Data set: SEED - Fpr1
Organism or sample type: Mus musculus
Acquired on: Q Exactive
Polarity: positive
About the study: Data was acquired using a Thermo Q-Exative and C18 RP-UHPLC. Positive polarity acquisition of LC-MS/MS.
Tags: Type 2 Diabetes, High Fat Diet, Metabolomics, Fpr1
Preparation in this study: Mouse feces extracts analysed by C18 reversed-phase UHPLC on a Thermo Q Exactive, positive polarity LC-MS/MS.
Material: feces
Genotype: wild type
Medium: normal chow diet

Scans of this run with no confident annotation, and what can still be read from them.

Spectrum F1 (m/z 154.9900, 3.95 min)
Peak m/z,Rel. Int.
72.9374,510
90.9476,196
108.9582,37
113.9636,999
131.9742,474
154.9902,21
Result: Reads as inorganic or metal-containing ion.

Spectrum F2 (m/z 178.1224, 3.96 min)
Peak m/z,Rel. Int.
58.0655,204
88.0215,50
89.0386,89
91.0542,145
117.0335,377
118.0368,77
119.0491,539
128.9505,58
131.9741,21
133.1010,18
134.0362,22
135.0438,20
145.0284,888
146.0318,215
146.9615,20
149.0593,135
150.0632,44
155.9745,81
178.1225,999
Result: Likely formula C11H16NO ([M]+, ion C11H16NO+).

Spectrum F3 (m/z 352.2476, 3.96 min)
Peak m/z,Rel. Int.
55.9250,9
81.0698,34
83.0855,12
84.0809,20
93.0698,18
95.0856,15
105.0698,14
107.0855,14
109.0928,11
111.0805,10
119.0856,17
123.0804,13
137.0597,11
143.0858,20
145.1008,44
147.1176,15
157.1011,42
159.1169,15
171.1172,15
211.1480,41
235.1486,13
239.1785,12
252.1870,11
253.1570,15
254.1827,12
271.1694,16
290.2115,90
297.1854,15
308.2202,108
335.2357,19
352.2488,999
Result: Best ion formula, uncertain: C20H34NO4+.
Peak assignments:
352.2488 C20H34NO4+ (precursor)
290.2115 C18H28NO2+ (C2H6O2 lost)
271.1694 C18H23O2+ (C2H11NO2 lost)
239.1785 C18H23+ (C2H11NO4 lost)
235.1486 C18H19+ (C2H15NO4 lost)
171.1172 C13H15+ (C7H19NO4 lost)
159.1169 C12H15+ (C8H19NO4 lost)
157.1011 C12H13+ (C8H21NO4 lost)
147.1176 C11H15+
145.1008 C11H13+
143.0858 C11H11+
137.0597 C8H9O2+
123.0804 C8H11O+
119.0856 C9H11+
111.0805 C7H11O+
107.0855 C8H11+
105.0698 C8H9+
95.0856 C7H11+
93.0698 C7H9+
83.0855 C6H11+
81.0698 C6H9+

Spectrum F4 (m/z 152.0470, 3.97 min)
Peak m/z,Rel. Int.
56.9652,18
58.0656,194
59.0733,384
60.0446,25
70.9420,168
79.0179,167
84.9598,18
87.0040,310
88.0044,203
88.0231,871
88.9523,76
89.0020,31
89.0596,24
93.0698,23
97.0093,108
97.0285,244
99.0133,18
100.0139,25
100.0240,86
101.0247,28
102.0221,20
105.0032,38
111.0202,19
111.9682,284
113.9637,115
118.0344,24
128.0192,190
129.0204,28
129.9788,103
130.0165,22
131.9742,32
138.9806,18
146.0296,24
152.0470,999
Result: Best ion formula, uncertain: C6H11KNO+. This ion alone may not settle the call. Some main peaks are unassigned, so the spectrum may be mixed.

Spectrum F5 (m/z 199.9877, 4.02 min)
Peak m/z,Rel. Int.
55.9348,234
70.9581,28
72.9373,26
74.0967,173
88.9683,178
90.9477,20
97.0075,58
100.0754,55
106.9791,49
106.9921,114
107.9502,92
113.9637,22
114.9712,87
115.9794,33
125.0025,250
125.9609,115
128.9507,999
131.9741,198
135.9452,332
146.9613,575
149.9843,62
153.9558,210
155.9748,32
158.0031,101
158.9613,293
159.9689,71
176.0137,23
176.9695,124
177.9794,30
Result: Reads as inorganic or metal-containing ion.

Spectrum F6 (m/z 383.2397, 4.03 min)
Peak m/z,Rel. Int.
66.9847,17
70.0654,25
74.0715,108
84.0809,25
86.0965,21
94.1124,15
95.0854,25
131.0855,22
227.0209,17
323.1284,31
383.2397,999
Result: Candidate ion formulas, none certain: C17H31N6O4+ (score 0.18, explains 66%). Low-mass fragments fit 131.0855 C10H11+, 95.0854 C7H11+, 86.0965 C5H12N+, 84.0809 C5H10N+, 74.0715 C2H8N3+, 70.0654 C4H8N+. Commonly read as 86.0965 (leucine or isoleucine immonium), 84.0809 (lysine or pipecolate immonium), 70.0654 (proline immonium), though other structures fit.

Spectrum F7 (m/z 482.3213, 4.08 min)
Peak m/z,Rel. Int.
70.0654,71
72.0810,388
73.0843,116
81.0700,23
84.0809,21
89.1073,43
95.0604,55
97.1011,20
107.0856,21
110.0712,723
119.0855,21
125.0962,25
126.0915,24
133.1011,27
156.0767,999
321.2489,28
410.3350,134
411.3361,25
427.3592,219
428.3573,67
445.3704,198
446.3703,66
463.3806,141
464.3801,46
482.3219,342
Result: Candidate ion formulas, none certain: C25H44N3O6+ (score 0.28, explains 55%). Low-mass fragments fit 156.0767 C6H10N3O2+, 110.0712 C5H8N3+, 95.0604 C5H7N2+, 72.0810 C4H10N+, 70.0654 C4H8N+. Commonly read as 110.0712 (histidine immonium), though other structures fit.

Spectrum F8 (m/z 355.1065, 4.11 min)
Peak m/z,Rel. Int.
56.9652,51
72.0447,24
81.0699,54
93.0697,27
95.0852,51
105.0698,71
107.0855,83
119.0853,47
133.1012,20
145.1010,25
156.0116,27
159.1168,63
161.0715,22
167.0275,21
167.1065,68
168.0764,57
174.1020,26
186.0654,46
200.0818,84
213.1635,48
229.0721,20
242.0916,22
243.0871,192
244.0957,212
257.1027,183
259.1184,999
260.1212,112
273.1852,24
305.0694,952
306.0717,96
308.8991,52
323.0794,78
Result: Likely formula C14H18N4O5S ([M+H]+, ion C14H19N4O5S+).
Peak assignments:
323.0794 C13H15N4O4S+ (CH4O lost)
305.0694 C13H13N4O3S+ (CH6O2 lost)
259.1184 C13H15N4O2+ (CH4O3S lost)
257.1027 C13H13N4O2+ (CH6O3S lost)
244.0957 C12H12N4O2+•
243.0871 C12H11N4O2+ (C2H8O3S lost)
200.0818 C11H10N3O+ (C3H9NO4S lost)
186.0654 C10H8N3O+ (C4H11NO4S lost)
168.0764 C7H10N3O2+ (C7H9NO3S lost)
167.1065 C10H15O2+ (C4H4N4O3S lost)
159.1168 C12H15+ (C2H4N4O5S lost)
119.0853 C9H11+
107.0855 C8H11+
105.0698 C8H9+
95.0852 C7H11+
81.0699 C6H9+

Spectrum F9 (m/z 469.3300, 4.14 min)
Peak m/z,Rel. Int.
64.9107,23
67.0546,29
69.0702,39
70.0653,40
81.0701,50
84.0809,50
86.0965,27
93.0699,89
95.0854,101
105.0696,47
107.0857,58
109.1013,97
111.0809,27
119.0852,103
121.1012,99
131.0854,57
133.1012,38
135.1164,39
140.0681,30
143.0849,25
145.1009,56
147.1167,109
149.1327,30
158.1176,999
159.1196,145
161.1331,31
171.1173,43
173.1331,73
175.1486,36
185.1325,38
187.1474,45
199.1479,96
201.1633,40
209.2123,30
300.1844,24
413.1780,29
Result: Ion formula C30H45O4+; adduct and structure open. Some main peaks are unassigned, so the spectrum may be mixed.

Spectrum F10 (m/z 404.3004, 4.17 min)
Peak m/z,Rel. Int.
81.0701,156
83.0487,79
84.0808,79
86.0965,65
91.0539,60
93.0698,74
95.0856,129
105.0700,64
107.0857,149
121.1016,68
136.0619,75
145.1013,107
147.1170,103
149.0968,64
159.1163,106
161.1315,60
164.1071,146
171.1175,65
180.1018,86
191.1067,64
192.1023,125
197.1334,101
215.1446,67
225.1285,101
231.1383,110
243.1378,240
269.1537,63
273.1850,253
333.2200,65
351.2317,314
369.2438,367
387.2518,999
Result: Best ion formula, uncertain: C21H42NO6+. The call may need more than this one scan. Some main peaks are unassigned, so the spectrum may be mixed.

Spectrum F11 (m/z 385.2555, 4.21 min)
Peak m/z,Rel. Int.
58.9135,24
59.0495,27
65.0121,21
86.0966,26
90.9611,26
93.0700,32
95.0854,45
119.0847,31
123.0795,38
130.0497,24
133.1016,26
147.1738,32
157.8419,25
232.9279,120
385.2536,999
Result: Low-mass fragments fit 133.1016 C10H13+, 130.0497 C5H8NO3+, 119.0847 C9H11+, 95.0854 C7H11+, 93.0700 C7H9+, 86.0966 C5H12N+, 59.0495 C3H7O+. Commonly read as 86.0966 (leucine or isoleucine immonium), though other structures fit.

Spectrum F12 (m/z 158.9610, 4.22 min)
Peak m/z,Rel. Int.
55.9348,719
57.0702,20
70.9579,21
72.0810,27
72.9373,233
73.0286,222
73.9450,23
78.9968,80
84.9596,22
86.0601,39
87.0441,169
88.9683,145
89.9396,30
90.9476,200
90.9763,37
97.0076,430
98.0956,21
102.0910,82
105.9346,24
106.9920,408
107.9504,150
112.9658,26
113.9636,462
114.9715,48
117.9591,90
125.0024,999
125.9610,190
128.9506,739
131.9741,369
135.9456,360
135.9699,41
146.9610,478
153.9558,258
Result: Reads as inorganic or metal-containing ion.

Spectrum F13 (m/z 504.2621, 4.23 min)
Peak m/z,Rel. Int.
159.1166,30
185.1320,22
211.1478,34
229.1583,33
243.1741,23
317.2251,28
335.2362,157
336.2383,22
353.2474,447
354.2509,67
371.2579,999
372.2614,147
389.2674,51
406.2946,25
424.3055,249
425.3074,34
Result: Best ion formula, uncertain: C24H42NO8S+.

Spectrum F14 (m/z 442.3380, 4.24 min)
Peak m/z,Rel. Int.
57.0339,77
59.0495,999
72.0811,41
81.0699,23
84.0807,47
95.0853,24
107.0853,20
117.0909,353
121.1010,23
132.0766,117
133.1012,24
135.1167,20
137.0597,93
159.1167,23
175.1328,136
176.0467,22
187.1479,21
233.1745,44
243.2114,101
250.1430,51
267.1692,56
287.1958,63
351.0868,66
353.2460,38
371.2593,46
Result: Likely PPG (7), CC(O)COC(C)COC(C)COC(C)COC(C)COC(C)COC(C)CO (C21H44O8, [M+NH4]+).
Possible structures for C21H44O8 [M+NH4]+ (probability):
PPG (7), CC(O)COC(C)COC(C)COC(C)COC(C)COC(C)COC(C)CO (84%)
not listed (16%)
Peak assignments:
243.2114 C18H27+ (C3H21NO8 lost)
233.1745 C12H25O4+
175.1328 C9H19O3+
137.0597 C8H9O2+
117.0909 C6H13O2+
59.0495 C3H7O+
57.0339 C3H5O+

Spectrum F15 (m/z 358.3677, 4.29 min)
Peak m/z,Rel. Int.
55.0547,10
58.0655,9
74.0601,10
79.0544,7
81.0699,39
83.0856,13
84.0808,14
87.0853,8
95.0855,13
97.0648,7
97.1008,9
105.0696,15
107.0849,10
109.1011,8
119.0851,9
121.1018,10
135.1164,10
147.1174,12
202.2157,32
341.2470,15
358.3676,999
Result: Best ion formula, uncertain: C22H48NO2+.
Peak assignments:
358.3676 C22H48NO2+ (precursor)
202.2157 C12H28NO+ (C10H20O lost)
135.1164 C10H15+
121.1018 C9H13+
109.1011 C8H13+
107.0849 C8H11+
97.1008 C7H13+
97.0648 C6H9O+
95.0855 C7H11+
84.0808 C5H10N+
83.0856 C6H11+
81.0699 C6H9+
79.0544 C6H7+
74.0601 C3H8NO+
58.0655 C3H8N+
55.0547 C4H7+

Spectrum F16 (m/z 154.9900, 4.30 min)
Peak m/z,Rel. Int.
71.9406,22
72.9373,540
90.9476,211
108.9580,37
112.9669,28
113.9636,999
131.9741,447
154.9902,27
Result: Reads as inorganic or metal-containing ion.
